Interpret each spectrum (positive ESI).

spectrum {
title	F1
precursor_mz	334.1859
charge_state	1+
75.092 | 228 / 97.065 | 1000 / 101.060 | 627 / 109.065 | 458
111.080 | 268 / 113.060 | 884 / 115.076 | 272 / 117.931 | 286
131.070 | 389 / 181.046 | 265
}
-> Ion C15H28NO7+, likely [M+NH4]+ of C15H24O7; structure open. The spectrum may be mixed. RT = 1750 s Collision energy 30.
Peaks:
- 131.070 C6H11O3+
- 115.076 C6H11O2+
- 113.060 C6H9O2+
- 111.080 C7H11O+
- 109.065 C7H9O+
- 101.060 C5H9O2+
- 97.065 C6H9O+

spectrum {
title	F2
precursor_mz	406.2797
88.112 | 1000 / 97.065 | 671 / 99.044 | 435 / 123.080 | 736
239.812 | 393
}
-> Tentative composition C20H40NO7+. The spectrum may be mixed. RT = 1746 s Collision energy 30.
Peaks:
- 123.080 C8H11O+
- 99.044 C5H7O2+
- 97.065 C6H9O+
- 88.112 C5H14N+

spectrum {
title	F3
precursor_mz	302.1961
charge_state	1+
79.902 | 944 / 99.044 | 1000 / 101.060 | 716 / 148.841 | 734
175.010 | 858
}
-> The ion is C15H28NO5+. Some main peaks are unassigned, so the spectrum may be mixed. RT = 1750 s Collision energy 30.

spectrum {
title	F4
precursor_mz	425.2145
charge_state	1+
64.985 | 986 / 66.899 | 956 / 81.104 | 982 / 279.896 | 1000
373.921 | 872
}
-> Tentative composition C20H34NaO8+. This ion alone may not settle the call. Some main peaks are unassigned, so the spectrum may be mixed. RT = 1748 s Collision energy 30.

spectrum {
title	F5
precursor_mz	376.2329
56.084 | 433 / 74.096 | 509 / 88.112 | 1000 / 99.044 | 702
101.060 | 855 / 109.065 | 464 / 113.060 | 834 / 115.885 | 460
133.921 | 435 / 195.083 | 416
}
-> Tentative composition C18H34NO7+. A better scan would help confirm this. RT = 1747 s Collision energy 30.
Peaks:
- 113.060 C6H9O2+
- 109.065 C7H9O+
- 101.060 C5H9O2+
- 99.044 C5H7O2+
- 88.112 C5H14N+
- 74.096 C4H12N+

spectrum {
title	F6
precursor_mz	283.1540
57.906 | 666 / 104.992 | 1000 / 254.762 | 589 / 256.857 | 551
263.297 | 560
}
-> Tentative composition C15H23O5+. This ion alone may not settle the call. Some main peaks are unassigned, so the spectrum may be mixed. The spectrum may be mixed. RT = 1749 s Collision energy 30.

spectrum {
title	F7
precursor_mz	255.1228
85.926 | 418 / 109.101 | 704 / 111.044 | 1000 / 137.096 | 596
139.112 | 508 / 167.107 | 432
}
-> Tentative composition C13H19O5+. A better scan would help confirm this. The spectrum may be mixed. RT = 1747 s Collision energy 30.
Peaks:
- 139.112 C9H15O+
- 137.096 C9H13O+
- 111.044 C6H7O2+
- 109.101 C8H13+

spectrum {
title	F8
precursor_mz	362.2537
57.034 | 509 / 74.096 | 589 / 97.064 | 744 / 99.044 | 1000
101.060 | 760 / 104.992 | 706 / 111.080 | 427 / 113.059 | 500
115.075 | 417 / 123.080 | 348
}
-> Tentative composition C18H36NO6+. The spectrum may be mixed. RT = 1746 s Collision energy 30.
Peaks:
- 123.080 C8H11O+
- 115.075 C6H11O2+
- 113.059 C6H9O2+
- 111.080 C7H11O+
- 101.060 C5H9O2+
- 99.044 C5H7O2+
- 97.064 C6H9O+
- 74.096 C4H12N+
- 57.034 C3H5O+

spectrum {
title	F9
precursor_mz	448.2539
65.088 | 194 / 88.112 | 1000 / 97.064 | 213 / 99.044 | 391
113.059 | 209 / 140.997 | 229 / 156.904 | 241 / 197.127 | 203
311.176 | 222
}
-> Tentative composition C21H38NO9+. The spectrum may be mixed. RT = 1746 s Collision energy 30.
Peaks:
- 113.059 C6H9O2+
- 99.044 C5H7O2+
- 97.064 C6H9O+
- 88.112 C5H14N+

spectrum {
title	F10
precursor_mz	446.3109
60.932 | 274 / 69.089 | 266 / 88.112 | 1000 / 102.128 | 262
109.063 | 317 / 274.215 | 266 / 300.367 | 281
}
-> Tentative composition C23H44NO7+. A better scan would help confirm this. The spectrum may be mixed. RT = 1749 s Collision energy 30.

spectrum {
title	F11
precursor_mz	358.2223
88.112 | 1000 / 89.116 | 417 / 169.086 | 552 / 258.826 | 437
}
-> Tentative composition C18H32NO6+. A better scan would help confirm this. The spectrum may be mixed. RT = 1748 s Collision energy 30.
Peaks:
- 169.086 C9H13O3+
- 88.112 C5H14N+

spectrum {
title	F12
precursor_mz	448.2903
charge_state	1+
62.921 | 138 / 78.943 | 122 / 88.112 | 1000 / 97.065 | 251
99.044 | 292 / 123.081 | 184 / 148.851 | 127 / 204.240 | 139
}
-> Tentative composition C22H42NO8+. RT = 1748 s Collision energy 30.
Peaks:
- 123.081 C8H11O+
- 99.044 C5H7O2+
- 97.065 C6H9O+
- 88.112 C5H14N+

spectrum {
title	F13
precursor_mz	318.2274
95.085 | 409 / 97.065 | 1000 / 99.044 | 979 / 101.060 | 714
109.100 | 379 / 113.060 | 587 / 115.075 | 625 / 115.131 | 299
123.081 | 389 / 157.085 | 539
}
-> Tentative composition C16H32NO5+. The spectrum may be mixed. RT = 1747 s Collision energy 30.
Peaks:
- 157.085 C8H13O3+
- 123.081 C8H11O+
- 115.075 C6H11O2+
- 113.060 C6H9O2+
- 101.060 C5H9O2+
- 99.044 C5H7O2+
- 97.065 C6H9O+
- 95.085 C7H11+

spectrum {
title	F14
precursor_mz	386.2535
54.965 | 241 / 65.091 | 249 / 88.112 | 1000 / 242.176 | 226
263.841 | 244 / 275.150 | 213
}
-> Tentative composition C20H36NO6+. The spectrum may be mixed. RT = 1746 s Collision energy 30.
Peaks:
- 242.176 C13H24NO3+
- 88.112 C5H14N+

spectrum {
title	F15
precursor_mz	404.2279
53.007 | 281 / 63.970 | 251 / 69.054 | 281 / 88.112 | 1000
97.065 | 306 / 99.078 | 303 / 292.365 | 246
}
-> Tentative composition C19H34NO8+. A better scan would help confirm this. The spectrum may be mixed. RT = 1747 s Collision energy 30.

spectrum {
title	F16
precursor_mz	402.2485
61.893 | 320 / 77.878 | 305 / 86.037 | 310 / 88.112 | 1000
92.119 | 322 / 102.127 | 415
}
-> Tentative composition C20H36NO7+. A better scan would help confirm this. The spectrum may be mixed. RT = 1747 s Collision energy 30.
Peaks:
- 102.127 C6H16N+
- 88.112 C5H14N+

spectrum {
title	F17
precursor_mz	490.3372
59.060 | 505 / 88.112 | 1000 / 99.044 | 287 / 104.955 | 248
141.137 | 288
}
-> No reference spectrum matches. No confident formula. By mass alone: 99.044 C5H7O2+, 88.112 C5H14N+, 59.060 C2H7N2+. The spectrum may be mixed. RT = 1749 s Collision energy 30.

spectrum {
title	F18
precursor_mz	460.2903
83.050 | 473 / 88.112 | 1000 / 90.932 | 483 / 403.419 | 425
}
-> Tentative composition C23H42NO8+. A better scan would help confirm this. The spectrum may be mixed. RT = 1747 s Collision energy 30.
Peaks:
- 88.112 C5H14N+
- 83.050 C5H7O+

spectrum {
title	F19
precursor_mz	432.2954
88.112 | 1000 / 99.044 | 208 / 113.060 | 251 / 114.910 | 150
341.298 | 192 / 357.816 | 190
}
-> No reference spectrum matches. Tentative formulas, best first: C22H42NO7+, score 0.55. If C22H42NO7+: main product ions: 113.060 C6H9O2+, 99.044 C5H7O2+, 88.112 C5H14N+. The spectrum may be mixed. RT = 1746 s Collision energy 30.

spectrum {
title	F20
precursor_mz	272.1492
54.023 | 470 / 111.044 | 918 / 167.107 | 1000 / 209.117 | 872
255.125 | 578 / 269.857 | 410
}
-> The ion is C13H22NO5+. A better scan would help confirm this. The spectrum may be mixed. RT = 1749 s Collision energy 30.

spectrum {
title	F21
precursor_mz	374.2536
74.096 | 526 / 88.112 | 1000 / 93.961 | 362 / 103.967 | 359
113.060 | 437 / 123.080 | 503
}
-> Tentative composition C19H36NO6+. The spectrum may be mixed. RT = 1750 s Collision energy 30.
Peaks:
- 123.080 C8H11O+
- 113.060 C6H9O2+
- 88.112 C5H14N+
- 74.096 C4H12N+

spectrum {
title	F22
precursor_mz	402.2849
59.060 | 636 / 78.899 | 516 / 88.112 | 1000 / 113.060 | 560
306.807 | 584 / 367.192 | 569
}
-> Tentative composition C21H40NO6+. Some main peaks are unassigned, so the spectrum may be mixed. The spectrum may be mixed. RT = 1749 s Collision energy 30.

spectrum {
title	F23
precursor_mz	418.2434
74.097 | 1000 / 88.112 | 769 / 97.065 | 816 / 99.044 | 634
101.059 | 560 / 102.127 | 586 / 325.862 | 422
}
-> Tentative composition C20H36NO8+. This ion alone may not settle the call. The spectrum may be mixed. RT = 1745 s Collision energy 30.
Peaks:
- 102.127 C6H16N+
- 101.059 C5H9O2+
- 99.044 C5H7O2+
- 97.065 C6H9O+
- 88.112 C5H14N+
- 74.097 C4H12N+

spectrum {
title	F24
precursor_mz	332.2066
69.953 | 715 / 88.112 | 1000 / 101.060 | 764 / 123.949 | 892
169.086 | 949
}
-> The ion is C16H30NO6+. A better scan would help confirm this. RT = 1745 s Collision energy 30.
Peaks:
- 169.086 C9H13O3+
- 101.060 C5H9O2+
- 88.112 C5H14N+

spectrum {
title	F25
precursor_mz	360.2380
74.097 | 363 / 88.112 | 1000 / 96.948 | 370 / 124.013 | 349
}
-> Tentative composition C18H34NO6+. The spectrum may be mixed. RT = 1746 s Collision energy 30.
Peaks:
- 88.112 C5H14N+
- 74.097 C4H12N+

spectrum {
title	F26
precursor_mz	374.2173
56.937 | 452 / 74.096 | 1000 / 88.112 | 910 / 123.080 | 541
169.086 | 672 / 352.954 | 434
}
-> Tentative composition C18H32NO7+. The spectrum may be mixed. RT = 1747 s Collision energy 30.
Peaks:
- 169.086 C9H13O3+
- 123.080 C8H11O+
- 88.112 C5H14N+
- 74.096 C4H12N+

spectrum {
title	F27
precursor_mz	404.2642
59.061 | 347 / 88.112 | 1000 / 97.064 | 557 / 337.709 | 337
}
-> Tentative composition C20H38NO7+. A better scan would help confirm this. RT = 1750 s Collision energy 30.
Peaks:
- 97.064 C6H9O+
- 88.112 C5H14N+

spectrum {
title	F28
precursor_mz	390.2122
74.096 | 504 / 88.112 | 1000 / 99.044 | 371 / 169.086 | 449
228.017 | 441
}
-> Tentative composition C18H32NO8+. A better scan would help confirm this. The spectrum may be mixed. RT = 1749 s Collision energy 30.
Peaks:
- 169.086 C9H13O3+
- 99.044 C5H7O2+

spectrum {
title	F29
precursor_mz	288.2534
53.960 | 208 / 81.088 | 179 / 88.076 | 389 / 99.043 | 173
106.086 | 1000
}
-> Tentatively Lauryl diethanolamide, CCCCCCCCCCCC(=O)N(CCO)CCO or a related isomer (C16H33NO3, [M+H]+). The spectrum may be mixed. RT = 1746 s Collision energy 30.
Ranked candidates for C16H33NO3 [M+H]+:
- 0.32 Lauryl diethanolamide, CCCCCCCCCCCC(=O)N(CCO)CCO
- 0.68 other
Peaks:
- 106.086 C4H12NO2+
- 99.043 C5H7O2+
- 88.076 C4H10NO+

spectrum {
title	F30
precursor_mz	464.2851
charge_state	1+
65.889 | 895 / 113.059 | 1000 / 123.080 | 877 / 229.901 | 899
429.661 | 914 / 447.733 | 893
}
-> Tentative composition C22H42NO9+. A better scan would help confirm this. Some main peaks are unassigned, so the spectrum may be mixed. RT = 1745 s Collision energy 30.

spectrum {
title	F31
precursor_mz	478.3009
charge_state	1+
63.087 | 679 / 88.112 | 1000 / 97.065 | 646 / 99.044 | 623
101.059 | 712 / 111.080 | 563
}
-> Tentative composition C23H44NO9+. This ion alone may not settle the call. RT = 1748 s Collision energy 30.
Peaks:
- 111.080 C7H11O+
- 101.059 C5H9O2+
- 99.044 C5H7O2+
- 97.065 C6H9O+
- 88.112 C5H14N+

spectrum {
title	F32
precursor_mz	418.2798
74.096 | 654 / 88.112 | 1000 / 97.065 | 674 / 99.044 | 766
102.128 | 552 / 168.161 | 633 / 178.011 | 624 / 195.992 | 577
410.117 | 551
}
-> Tentative composition C21H40NO7+. The spectrum may be mixed. RT = 1747 s Collision energy 30.
Peaks:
- 102.128 C6H16N+
- 99.044 C5H7O2+
- 97.065 C6H9O+
- 88.112 C5H14N+
- 74.096 C4H12N+

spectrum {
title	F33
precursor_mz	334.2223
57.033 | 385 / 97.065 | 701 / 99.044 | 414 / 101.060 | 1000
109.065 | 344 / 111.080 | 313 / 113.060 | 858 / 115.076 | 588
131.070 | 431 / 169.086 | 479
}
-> Ion C16H32NO6+, likely [M+NH4]+ of C16H28O6; structure open. The spectrum may be mixed. RT = 1745 s Collision energy 30.
Peaks:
- 169.086 C9H13O3+
- 131.070 C6H11O3+
- 115.076 C6H11O2+
- 113.060 C6H9O2+
- 111.080 C7H11O+
- 109.065 C7H9O+
- 101.060 C5H9O2+
- 99.044 C5H7O2+
- 97.065 C6H9O+
- 57.033 C3H5O+

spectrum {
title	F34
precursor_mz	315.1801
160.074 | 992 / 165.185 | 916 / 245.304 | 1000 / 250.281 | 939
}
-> Tentative composition C16H27O6+. This ion alone may not settle the call. Some main peaks are unassigned, so the spectrum may be mixed. RT = 1746 s Collision energy 30.

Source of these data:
Mass spectrometer: Thermo Orbitrap ID-X Tribrid
Run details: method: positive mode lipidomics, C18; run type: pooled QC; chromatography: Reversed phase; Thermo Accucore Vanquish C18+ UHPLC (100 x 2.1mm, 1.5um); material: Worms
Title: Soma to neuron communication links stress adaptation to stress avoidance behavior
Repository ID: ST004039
